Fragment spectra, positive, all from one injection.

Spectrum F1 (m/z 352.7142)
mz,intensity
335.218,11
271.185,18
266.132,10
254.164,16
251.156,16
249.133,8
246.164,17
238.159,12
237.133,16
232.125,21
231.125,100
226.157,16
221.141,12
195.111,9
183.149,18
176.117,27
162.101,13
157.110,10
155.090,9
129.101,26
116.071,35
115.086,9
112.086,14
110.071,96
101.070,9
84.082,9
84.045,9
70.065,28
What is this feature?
Small ions: 116.071 C5H10NO2+, 115.086 C5H11N2O+, 112.086 C5H10N3+, 110.071 C5H8N3+, 101.070 C4H9N2O+, 84.045 C4H6NO+, 70.065 C4H8N+. No confident formula. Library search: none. Observed at 179 s.

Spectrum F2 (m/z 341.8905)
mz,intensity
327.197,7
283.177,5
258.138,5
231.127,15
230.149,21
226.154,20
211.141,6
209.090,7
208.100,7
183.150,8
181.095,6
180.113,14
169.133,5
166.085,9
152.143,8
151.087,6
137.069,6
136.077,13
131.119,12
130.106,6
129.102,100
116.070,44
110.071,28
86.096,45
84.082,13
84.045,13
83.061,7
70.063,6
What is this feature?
Small ions: 129.102 C6H13N2O+, 116.070 C5H10NO2+, 110.071 C5H8N3+, 86.096 C5H12N+, 84.045 C4H6NO+, 83.061 C4H7N2+. No confident formula. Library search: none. Observed at 194 s.

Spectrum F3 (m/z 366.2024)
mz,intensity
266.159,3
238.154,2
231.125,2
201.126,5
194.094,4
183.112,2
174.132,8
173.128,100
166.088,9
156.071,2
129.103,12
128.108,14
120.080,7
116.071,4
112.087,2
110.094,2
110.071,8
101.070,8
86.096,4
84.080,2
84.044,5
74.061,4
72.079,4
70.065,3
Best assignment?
Tentatively Thr-Val-Phe, CC(C)C(NC(=O)C(N)C(C)O)C(=O)NC(Cc1ccccc1)C(=O)O or a related isomer (C18H27N3O5, [M+H]+). Confidence 0.52. Observed at 192 s.
Ranked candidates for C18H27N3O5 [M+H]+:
  Thr-Val-Phe, CC(C)C(NC(=O)C(N)C(C)O)C(=O)NC(Cc1ccccc1)C(=O)O: 52%
  something else: 48%
Assigned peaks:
  74.061 = C3H8NO+
  84.044 = C4H6NO+
  86.096 = C5H12N+
  110.071 = C5H8N3+
  120.080 = C8H10N+
  128.108 = C7H14NO+
  173.128 = C8H17N2O2+
  201.126 = C14H17O+

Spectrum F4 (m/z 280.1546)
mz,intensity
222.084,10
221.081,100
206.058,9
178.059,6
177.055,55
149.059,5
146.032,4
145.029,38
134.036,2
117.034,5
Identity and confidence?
[M]+ of C15H22NO4, probably Feruloylcholine, COc1cc(C=CC(=O)OCC[N+](C)(C)C)ccc1O. Class: Cinnamic acids and derivatives. Confidence 0.77. Observed at 171 s.
Ranked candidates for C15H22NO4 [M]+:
  Feruloylcholine, COc1cc(C=CC(=O)OCC[N+](C)(C)C)ccc1O: 77%
  COc1ccc(C=CC(=O)OCC[N+](C)(C)C)cc1O: 5%
  something else: 18%
Assigned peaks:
  117.034 = C8H5O+
  145.029 = C9H5O2+
  149.059 = C9H9O2+ (*C=Cc1ccc(O)c(OC)c1)
  177.055 = C10H9O3+ feruloyl acylium
  221.081 = C12H13O4+ (*CCOC(=O)C=Cc1ccc(O)c(OC)c1)

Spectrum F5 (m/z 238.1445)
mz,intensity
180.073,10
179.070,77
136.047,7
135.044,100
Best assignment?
C13H20NO3+; most likely C13H20NO3 as [M]+. No structure assigned. Confidence 0.73. Observed at 173 s.
Ranked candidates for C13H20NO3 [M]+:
  2-(4-methoxybenzoyl)oxyethyl-trimethylazanium, COc1ccc(C(=O)OCC[N+](C)(C)C)cc1: 35%
  2-(2-methoxybenzoyl)oxyethyl-trimethylazanium, COc1ccccc1C(=O)OCC[N+](C)(C)C: 27%
  something else: 38%
Assigned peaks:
  135.044 = C8H7O2+
  179.070 = C10H11O3+ loss of C3H9N

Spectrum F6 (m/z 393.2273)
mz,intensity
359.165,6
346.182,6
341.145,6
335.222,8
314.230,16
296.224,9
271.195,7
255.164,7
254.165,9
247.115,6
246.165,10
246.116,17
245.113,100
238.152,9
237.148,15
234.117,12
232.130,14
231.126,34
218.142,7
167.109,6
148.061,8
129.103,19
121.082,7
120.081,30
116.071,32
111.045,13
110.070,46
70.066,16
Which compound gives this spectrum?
Small ions: 120.081 C8H10N+, 116.071 C5H10NO2+. No confident formula. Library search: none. Observed at 175 s.

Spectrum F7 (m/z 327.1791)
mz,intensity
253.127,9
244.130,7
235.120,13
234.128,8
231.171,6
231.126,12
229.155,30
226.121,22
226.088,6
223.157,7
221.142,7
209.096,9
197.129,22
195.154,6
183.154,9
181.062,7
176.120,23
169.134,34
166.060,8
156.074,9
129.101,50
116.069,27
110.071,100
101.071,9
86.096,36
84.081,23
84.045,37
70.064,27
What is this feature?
Small ions: 169.134 C9H17N2O+, 110.071 C5H8N3+, 101.071 C4H9N2O+, 86.096 C5H12N+, 84.081 C5H10N+, 84.045 C4H6NO+. No confident formula. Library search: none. Observed at 187 s.

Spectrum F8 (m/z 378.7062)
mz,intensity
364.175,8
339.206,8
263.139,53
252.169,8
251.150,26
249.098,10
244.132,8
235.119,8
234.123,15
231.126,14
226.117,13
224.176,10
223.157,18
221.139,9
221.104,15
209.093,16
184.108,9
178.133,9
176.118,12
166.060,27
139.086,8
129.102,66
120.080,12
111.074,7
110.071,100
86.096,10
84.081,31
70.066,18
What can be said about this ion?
Small ions: 166.060 C7H8N3O2+, 129.102 C6H13N2O+, 110.071 C5H8N3+, 86.096 C5H12N+, 84.081 C5H10N+. No confident formula. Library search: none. Observed at 194 s.

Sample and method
Source given for the study: food metagenome
Acquired on: maXis
Method: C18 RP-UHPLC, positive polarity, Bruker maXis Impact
Extract: ethanol
Material: uncured jalapenocheddar beef and pork bratwurst uncooked
Data set: GFOP - Food - Plate5 meat
